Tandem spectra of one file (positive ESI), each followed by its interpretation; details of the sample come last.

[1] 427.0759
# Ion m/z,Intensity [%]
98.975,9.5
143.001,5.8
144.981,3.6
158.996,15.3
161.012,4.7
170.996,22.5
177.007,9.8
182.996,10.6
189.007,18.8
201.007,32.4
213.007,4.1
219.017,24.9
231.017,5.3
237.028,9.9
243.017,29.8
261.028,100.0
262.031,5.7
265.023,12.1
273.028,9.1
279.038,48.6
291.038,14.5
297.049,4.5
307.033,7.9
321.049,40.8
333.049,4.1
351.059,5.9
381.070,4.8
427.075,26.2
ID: Likely metal adduct ion. Estimated probability 0.58. Retention 18 s.

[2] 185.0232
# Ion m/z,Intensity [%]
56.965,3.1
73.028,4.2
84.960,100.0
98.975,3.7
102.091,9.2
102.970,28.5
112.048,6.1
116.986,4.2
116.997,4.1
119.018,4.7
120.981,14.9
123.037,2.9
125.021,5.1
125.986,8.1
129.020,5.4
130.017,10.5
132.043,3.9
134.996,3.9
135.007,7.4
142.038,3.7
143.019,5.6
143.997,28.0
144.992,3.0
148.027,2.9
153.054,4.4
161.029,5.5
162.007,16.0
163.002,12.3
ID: Likely calcium adduct ion: CaC5H9N2O3+. Estimated probability 0.72. Retention 16 s.

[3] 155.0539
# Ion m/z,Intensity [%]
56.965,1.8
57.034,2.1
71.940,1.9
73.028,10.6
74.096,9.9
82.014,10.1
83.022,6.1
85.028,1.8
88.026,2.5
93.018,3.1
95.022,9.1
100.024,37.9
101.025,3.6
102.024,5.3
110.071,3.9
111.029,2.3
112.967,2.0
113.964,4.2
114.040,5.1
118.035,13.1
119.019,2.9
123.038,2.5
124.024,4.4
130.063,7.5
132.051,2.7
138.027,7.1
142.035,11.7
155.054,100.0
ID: Likely formula C3H8N4O2 ([M+Na]+, ion C3H8N4NaO2+). Estimated probability 0.74. Retention 17 s.
Peaks: 95.022 C2H4N2NaO+ (CH4N2O lost); 138.027 C3H5N3NaO2+ (NH3 lost); 155.054 C3H8N4NaO2+ precursor
Ranked candidates for C3H8N4O2 [M+Na]+: methylenediurea, NC(=O)NCNC(N)=O, p=0.42; other, p=0.58

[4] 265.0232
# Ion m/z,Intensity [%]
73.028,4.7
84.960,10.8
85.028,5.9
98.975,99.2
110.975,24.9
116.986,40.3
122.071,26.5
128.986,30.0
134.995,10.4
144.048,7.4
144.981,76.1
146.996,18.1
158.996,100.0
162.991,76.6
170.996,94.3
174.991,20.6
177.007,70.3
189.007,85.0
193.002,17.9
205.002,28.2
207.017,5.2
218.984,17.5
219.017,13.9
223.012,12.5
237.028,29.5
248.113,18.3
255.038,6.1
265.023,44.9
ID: Likely calcium adduct ion: CaC7H13O8+. Estimated probability 0.97. Retention 16 s.

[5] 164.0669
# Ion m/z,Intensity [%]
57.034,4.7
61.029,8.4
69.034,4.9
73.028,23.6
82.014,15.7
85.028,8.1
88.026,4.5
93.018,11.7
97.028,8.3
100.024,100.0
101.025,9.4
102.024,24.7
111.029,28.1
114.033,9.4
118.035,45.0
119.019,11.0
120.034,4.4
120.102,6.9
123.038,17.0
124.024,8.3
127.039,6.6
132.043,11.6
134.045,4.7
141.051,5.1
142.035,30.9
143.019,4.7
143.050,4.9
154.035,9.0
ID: By mass alone: 97.028 C5H5O2+, 85.028 C4H5O2+, 73.028 C3H5O2+, 61.029 C2H5O2+. Retention 16 s.

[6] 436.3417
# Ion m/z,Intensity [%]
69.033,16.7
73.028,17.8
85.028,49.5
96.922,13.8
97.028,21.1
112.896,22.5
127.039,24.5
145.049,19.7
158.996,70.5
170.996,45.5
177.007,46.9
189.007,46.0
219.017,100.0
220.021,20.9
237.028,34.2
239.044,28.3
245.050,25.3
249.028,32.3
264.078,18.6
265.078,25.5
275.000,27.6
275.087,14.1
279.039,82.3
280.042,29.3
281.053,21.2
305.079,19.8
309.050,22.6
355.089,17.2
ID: By mass alone: 145.049 C6H9O4+, 127.039 C6H7O3+, 97.028 C5H5O2+, 85.028 C4H5O2+, 73.028 C3H5O2+, 69.033 C4H5O+. Retention 15 s.

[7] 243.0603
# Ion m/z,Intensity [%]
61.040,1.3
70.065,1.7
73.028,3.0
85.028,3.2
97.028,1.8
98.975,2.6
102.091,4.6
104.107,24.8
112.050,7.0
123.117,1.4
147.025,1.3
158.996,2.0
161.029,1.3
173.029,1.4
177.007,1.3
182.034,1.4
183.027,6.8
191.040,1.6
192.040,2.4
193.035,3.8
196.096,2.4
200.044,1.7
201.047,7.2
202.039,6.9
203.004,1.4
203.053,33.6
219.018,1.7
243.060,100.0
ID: By mass alone: 112.050 C4H6N3O+, 97.028 C5H5O2+, 85.028 C4H5O2+, 73.028 C3H5O2+, 70.065 C4H8N+. Retention 17 s.

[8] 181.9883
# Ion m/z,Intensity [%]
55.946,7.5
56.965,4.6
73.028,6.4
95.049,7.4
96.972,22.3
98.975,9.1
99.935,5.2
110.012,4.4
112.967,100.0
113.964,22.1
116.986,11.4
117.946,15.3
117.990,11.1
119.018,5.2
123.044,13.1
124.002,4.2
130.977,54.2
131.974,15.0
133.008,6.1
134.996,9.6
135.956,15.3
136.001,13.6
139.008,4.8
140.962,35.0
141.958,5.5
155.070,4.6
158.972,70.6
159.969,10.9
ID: Likely inorganic or metal-containing ion. A better scan would help confirm this. Estimated probability 0.78. Retention 14 s.

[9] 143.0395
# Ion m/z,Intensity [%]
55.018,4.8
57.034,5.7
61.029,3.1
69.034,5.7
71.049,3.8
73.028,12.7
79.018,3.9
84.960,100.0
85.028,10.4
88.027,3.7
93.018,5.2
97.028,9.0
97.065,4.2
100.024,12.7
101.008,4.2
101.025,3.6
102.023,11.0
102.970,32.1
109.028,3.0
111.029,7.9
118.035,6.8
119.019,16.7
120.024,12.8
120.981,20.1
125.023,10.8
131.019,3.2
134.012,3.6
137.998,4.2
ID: By mass alone: 69.034 C4H5O+. Retention 14 s.

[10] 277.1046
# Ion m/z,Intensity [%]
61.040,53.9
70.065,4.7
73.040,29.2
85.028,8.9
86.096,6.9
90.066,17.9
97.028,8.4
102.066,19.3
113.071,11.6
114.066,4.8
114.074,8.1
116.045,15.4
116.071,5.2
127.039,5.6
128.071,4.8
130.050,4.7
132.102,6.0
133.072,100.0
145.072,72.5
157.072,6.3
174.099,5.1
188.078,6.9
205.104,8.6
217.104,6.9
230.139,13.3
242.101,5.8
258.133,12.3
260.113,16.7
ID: By mass alone: 132.102 C6H14NO2+, 127.039 C6H7O3+, 116.071 C5H10NO2+, 113.071 C5H9N2O+, 102.066 C3H8N3O+, 97.028 C5H5O2+, 86.096 C5H12N+, 85.028 C4H5O2+, 73.040 C2H5N2O+. Tentative formulas, best first: C11H13N6O3+, score 0.12. Retention 20 s.

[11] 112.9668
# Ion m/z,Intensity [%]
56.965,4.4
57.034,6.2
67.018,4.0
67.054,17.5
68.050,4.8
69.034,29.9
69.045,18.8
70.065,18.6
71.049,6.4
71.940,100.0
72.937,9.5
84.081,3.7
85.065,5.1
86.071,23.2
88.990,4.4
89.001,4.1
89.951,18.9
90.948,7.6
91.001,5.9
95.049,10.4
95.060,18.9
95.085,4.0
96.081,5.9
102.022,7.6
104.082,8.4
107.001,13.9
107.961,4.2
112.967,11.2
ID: No annotation. Retention 15 s.

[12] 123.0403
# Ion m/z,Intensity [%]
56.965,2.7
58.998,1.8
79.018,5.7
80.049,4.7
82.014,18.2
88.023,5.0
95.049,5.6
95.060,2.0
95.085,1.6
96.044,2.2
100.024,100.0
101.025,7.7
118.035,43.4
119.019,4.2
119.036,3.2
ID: Likely magnesium adduct ion: MgC4H7N2O+. Estimated probability 0.92. Retention 16 s.

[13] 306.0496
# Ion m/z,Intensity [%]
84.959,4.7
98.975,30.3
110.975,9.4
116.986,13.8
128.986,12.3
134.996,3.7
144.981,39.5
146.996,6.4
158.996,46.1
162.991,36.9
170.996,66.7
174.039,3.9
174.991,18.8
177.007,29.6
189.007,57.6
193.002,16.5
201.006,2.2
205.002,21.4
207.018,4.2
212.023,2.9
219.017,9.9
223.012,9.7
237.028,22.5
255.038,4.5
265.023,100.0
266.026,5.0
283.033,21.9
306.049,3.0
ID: Likely metal adduct ion. Estimated probability 0.81. Retention 17 s.

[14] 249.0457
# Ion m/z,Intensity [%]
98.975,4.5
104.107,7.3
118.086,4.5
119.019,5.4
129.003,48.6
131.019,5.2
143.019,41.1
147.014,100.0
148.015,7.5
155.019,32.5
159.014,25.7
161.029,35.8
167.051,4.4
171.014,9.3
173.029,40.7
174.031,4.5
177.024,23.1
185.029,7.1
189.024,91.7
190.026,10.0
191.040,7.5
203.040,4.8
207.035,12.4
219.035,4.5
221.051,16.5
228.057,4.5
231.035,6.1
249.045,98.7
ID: Precursor loses CO to 221.051, C2H2O to 207.035, C2H4O2 to 189.024. Retention 17 s.

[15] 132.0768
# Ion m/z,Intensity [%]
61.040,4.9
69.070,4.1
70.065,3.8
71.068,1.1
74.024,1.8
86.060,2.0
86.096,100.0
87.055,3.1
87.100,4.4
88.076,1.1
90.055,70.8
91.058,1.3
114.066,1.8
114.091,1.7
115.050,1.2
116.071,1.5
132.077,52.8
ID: [M+H]+ of C4H9N3O2, probably Creatine, CN(CC(=O)O)C(=N)N. Retention 18 s.

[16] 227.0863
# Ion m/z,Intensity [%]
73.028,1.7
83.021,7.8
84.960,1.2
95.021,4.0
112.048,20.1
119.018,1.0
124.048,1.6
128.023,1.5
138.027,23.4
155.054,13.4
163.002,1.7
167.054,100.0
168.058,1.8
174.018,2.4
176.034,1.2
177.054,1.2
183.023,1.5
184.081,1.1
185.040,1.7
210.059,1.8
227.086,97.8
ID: Likely siloxane background ion. Estimated probability 0.95. Retention 17 s.

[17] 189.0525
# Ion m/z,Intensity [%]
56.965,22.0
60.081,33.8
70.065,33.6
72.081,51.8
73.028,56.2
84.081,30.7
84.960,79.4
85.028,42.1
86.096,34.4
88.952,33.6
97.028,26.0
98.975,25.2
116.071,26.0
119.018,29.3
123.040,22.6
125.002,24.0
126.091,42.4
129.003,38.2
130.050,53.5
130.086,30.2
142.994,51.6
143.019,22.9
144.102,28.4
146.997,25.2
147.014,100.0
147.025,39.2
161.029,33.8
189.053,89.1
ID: By mass alone: 97.028 C5H5O2+, 85.028 C4H5O2+, 84.081 C5H10N+, 73.028 C3H5O2+, 72.081 C4H10N+, 70.065 C4H8N+, 60.081 C3H10N+. Possible markers: 85.028 (the acylcarnitine marker), 84.081 (lysine or pipecolate immonium), 70.065 (proline immonium). Retention 18 s.

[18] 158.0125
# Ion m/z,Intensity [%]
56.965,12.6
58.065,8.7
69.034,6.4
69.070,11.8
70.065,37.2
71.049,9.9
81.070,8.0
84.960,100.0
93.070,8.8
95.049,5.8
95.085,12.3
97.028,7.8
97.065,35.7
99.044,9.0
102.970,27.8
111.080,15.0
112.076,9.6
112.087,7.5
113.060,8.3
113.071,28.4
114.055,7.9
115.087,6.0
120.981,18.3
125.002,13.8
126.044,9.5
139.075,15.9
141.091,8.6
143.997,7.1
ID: Likely inorganic or metal-containing ion. A better scan would help confirm this. Estimated probability 0.78. Retention 21 s.

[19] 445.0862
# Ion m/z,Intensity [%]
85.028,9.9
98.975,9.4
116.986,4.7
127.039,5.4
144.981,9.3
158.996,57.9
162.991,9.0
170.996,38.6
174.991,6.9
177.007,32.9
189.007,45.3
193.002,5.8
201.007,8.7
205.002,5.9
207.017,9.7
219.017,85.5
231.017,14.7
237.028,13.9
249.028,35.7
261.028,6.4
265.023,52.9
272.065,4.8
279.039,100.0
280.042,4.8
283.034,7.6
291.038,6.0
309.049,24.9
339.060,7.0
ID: Precursor loses C6H12O6 to 265.023. By mass alone: 127.039 C6H7O3+, 85.028 C4H5O2+. Retention 19 s.

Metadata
Source given for the study: built environment
MS platform: Q Exactive
Sample: extract: 50% ethanol; method: C18 positive ESI Q Exactive Plus; setting: office building; surface location: floor_addIfOfficeOrLab; material: cloth surface swab
Data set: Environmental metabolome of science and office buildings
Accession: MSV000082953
